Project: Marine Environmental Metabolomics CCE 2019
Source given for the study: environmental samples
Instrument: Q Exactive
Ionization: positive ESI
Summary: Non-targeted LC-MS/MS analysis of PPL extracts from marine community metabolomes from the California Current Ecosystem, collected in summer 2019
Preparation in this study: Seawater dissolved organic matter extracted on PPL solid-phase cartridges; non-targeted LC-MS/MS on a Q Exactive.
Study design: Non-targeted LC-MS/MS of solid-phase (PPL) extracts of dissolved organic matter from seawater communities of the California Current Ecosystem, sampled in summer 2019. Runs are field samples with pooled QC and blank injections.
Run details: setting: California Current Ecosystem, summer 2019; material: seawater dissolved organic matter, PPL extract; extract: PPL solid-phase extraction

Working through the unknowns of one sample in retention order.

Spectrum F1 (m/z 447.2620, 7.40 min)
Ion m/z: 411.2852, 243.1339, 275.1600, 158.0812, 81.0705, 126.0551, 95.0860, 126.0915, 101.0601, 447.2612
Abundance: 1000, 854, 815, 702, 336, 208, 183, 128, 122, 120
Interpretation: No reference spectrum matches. Formula: undetermined. Small ions: 126.0915 C7H12NO+, 126.0551 C6H8NO2+, 101.0601 C5H9O2+, 95.0860 C7H11+, 81.0705 C6H9+.

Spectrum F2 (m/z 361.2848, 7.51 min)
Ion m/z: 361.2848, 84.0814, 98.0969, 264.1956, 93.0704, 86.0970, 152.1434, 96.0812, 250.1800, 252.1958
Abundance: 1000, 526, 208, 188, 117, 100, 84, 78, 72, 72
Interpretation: Ion formula probably C22H37N2O2+. This ion alone may not settle the call. Estimated probability 0.70.
Peaks: m/z 361.2848 C22H37N2O2+ precursor | m/z 264.1956 C16H26NO2+ | m/z 252.1958 C15H26NO2+ | m/z 250.1800 C15H24NO2+ | m/z 152.1434 C10H18N+ | m/z 98.0969 C6H12N+ | m/z 96.0812 C6H10N+ | m/z 93.0704 C7H9+ | m/z 86.0970 C5H12N+ | m/z 84.0814 C5H10N+

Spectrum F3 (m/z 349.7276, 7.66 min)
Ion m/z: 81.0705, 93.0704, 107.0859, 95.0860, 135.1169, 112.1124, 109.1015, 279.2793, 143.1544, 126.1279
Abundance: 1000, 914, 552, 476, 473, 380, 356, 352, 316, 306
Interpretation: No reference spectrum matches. Formula: undetermined. Small ions: 143.1544 C8H19N2+, 135.1169 C10H15+, 126.1279 C8H16N+, 112.1124 C7H14N+, 109.1015 C8H13+, 107.0859 C8H11+, 95.0860 C7H11+, 93.0704 C7H9+, 81.0705 C6H9+.
